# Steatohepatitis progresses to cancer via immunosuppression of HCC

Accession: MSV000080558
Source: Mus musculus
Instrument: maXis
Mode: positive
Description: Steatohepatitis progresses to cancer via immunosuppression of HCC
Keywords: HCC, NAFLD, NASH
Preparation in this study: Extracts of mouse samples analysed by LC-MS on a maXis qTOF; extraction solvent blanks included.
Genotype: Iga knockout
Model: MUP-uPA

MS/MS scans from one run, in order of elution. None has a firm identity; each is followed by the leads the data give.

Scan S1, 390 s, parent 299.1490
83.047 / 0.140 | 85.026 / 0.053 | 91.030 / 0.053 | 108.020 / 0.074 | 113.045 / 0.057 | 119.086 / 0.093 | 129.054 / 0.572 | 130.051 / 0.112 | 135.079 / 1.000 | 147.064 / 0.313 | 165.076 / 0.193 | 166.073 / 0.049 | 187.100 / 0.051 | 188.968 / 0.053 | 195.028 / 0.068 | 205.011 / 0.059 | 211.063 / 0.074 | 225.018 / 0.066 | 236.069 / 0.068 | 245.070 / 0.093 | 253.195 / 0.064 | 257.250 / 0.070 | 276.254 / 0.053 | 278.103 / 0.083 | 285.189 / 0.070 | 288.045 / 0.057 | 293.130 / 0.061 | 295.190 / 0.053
Ion formula probably C15H23O6+. Some main peaks are unassigned, so the spectrum may be mixed.

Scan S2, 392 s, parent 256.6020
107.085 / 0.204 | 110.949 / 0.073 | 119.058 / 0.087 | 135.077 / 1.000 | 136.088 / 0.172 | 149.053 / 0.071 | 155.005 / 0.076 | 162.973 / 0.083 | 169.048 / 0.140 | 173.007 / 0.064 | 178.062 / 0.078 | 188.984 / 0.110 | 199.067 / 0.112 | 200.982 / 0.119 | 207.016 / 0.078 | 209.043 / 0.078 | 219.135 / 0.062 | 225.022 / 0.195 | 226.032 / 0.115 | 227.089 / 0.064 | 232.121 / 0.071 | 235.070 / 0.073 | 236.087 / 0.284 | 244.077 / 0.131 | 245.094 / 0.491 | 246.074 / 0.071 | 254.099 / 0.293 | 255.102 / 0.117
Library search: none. Formula: undetermined.

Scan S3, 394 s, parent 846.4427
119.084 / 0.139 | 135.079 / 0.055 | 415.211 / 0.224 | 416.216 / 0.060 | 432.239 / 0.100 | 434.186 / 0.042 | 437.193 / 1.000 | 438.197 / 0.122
Ion formula probably C48H64NO12+. Another ion of the same compound would help confirm this.

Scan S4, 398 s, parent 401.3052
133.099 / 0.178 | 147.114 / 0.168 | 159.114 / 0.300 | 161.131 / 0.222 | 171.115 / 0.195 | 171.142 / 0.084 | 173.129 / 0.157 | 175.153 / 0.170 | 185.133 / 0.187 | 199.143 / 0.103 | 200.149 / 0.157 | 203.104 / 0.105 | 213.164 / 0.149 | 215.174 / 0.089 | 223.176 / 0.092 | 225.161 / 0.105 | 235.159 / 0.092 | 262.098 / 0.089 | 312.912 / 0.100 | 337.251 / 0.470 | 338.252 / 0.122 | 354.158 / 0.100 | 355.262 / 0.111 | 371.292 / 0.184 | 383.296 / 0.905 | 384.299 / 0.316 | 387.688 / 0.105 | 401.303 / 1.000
Peaks explained: 371.292 C25H39O2+, 355.262 C24H35O2+, 337.251 C24H33O+, 171.115 C13H15+. The ion is C26H41O3+.

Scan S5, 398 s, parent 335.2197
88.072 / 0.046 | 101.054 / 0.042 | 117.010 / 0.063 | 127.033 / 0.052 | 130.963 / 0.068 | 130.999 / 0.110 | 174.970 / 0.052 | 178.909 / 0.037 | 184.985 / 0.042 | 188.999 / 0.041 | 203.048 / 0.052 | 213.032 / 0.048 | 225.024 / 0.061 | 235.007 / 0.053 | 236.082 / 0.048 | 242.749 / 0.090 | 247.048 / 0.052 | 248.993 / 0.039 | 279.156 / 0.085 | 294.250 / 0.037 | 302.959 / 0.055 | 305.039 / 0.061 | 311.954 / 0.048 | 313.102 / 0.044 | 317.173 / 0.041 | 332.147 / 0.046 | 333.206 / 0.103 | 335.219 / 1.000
Ion formula probably C20H31O4+. This scan alone may not settle the call.

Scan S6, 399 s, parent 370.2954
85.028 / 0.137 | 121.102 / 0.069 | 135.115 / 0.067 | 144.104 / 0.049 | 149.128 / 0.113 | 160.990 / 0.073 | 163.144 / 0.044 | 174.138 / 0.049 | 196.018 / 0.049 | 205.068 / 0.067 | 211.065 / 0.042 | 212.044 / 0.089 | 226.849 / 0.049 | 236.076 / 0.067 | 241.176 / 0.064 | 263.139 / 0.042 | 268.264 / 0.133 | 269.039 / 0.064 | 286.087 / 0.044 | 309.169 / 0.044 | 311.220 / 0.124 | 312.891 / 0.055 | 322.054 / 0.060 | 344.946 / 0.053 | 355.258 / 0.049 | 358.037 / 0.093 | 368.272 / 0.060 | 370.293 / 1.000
The ion is C21H40NO4+.

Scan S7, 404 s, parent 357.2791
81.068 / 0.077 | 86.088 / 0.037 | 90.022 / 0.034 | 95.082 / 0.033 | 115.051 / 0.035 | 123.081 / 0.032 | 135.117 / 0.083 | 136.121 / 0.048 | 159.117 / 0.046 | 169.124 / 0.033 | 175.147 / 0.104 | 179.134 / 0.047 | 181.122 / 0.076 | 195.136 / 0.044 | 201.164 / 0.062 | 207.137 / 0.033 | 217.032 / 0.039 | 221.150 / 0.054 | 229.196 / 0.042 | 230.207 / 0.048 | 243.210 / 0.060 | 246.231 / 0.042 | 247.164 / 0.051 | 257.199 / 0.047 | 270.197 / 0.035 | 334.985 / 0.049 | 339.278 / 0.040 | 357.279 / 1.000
Ion formula probably C24H37O2+.

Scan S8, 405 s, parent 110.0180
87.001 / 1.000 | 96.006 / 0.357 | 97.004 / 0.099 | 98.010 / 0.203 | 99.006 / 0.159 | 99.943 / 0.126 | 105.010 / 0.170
Likely magnesium adduct ion: MgC2H7O2Na+.

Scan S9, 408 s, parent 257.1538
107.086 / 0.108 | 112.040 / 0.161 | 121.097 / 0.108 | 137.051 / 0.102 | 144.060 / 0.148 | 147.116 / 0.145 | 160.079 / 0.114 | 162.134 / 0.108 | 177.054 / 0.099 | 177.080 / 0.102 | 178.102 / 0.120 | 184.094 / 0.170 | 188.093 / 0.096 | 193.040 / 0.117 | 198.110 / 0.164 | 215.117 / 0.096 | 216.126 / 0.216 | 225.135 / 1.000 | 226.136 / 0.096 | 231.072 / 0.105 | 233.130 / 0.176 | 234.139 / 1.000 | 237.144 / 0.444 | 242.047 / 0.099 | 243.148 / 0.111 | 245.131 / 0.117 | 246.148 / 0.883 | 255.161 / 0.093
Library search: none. Formula: undetermined. By mass alone: 147.116 C11H15+, 121.097 C4H13N2O2+.

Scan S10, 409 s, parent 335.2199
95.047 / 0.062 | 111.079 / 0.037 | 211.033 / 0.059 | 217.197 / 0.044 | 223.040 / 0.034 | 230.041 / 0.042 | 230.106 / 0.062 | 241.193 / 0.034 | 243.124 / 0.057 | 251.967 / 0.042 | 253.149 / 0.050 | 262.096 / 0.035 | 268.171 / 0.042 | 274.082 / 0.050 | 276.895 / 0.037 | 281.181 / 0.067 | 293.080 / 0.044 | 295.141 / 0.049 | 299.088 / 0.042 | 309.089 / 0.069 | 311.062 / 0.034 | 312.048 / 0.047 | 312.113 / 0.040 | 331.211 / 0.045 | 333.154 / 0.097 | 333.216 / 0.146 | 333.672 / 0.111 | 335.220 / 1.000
Ion formula probably C20H31O4+. This scan alone may not settle the call.

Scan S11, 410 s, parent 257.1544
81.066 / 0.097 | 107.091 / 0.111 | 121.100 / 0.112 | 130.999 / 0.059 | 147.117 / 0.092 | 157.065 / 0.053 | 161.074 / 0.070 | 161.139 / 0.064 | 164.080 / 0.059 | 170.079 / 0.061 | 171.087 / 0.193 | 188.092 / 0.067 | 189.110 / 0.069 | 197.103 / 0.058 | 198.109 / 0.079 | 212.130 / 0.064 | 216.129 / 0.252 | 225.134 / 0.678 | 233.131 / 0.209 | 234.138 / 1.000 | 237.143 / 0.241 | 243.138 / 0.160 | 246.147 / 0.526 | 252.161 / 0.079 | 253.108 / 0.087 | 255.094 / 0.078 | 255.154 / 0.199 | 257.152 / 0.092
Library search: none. Formula: undetermined. By mass alone: 121.100 C9H13+.

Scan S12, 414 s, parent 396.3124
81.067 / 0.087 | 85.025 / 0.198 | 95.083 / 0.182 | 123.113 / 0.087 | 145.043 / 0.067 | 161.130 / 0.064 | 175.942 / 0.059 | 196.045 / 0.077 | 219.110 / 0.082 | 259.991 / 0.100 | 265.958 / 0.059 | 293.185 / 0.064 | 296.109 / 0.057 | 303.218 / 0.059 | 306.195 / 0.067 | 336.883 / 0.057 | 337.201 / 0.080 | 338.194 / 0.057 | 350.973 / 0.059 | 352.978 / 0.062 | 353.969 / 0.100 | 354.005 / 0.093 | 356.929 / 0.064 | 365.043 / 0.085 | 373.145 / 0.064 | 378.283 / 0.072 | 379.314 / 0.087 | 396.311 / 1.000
Ion formula probably C23H42NO4+. This scan alone may not settle the call.

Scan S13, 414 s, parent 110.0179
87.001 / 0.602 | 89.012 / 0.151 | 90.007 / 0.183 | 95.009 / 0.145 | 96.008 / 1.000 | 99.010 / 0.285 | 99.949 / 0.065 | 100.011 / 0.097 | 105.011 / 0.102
Likely magnesium adduct ion: MgC2H7O2Na+.

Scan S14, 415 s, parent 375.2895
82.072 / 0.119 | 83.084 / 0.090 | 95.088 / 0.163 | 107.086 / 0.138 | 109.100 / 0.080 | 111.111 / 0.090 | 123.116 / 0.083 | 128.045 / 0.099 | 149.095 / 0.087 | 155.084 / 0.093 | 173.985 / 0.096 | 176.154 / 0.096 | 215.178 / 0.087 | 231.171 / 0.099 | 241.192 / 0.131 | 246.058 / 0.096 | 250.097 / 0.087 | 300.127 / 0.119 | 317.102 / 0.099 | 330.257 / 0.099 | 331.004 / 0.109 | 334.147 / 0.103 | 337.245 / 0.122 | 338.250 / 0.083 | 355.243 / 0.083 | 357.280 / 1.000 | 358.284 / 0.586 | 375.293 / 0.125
Fragment formulas: 215.178 C16H23+, 155.084 C12H11+, 149.095 C10H13O+, 123.116 C9H15+, 107.086 C8H11+, 83.084 C6H11+. Ion formula probably C24H39O3+.

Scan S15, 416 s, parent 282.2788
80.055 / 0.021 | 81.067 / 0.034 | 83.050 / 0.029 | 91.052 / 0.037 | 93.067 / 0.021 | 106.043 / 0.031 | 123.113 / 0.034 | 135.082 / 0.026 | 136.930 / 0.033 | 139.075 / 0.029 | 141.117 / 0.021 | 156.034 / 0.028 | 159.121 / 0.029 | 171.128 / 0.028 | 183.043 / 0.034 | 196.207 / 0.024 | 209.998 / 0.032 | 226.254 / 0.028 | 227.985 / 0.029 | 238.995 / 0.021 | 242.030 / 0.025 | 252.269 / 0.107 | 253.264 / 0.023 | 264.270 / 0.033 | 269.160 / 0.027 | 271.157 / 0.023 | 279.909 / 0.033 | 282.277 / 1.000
Ion formula probably C18H36NO+.

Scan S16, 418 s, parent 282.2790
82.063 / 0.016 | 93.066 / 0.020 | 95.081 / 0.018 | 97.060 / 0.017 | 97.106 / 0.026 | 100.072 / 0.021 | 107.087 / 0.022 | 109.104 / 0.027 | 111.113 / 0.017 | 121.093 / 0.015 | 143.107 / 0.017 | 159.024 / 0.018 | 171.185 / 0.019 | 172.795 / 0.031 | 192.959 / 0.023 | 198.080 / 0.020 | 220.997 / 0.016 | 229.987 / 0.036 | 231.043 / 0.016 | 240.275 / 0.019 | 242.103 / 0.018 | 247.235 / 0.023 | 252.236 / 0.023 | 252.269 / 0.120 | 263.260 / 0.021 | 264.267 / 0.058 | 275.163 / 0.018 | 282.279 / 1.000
Ion formula probably C18H36NO+.

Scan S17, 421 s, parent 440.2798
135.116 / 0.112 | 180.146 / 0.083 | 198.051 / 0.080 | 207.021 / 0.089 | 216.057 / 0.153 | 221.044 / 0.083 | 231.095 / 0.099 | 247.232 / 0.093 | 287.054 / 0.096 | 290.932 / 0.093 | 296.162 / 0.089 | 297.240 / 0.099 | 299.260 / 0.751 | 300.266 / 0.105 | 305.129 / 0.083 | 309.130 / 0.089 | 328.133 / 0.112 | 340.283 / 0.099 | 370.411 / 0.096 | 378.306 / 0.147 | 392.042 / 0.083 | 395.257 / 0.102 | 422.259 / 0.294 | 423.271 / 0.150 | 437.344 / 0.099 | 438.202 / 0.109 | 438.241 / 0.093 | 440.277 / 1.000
Fragments: 395.257 C26H35O3+, 297.240 C18H33O3+, 296.162 C19H22NO2+, 135.116 C10H15+. Ion formula probably C27H38NO4+.

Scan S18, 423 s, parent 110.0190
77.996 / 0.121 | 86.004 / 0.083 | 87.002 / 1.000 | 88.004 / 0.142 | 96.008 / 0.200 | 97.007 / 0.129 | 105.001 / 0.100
Likely magnesium adduct ion: MgC2H7O2Na+. This scan alone may not settle the call.

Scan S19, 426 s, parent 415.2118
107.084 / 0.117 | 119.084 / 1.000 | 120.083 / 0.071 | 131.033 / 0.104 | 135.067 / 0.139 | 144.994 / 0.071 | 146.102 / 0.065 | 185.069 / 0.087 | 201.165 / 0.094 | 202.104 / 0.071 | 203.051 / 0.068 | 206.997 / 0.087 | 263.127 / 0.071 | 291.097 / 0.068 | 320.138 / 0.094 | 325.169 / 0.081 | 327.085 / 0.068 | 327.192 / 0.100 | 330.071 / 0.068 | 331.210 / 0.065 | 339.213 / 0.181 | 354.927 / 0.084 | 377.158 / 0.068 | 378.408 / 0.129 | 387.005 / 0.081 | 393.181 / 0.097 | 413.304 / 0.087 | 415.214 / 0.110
Ion formula probably C24H31O6+.
Ranked candidates: Schizandrin, COc1cc2c(c(OC)c1OC)-c1c(cc(OC)c(OC)c1OC)CC(C)(O)C(C)C2 as [M+H-H2O]+ (0.26) | Dimethyldibenzylidene sorbitol, Cc1ccc(C2OC3COC(c4ccc(C)c(C)c4)OC3C(C(O)CO)O2)cc1C as [M+H]+ (0.04) | none of these (0.70)
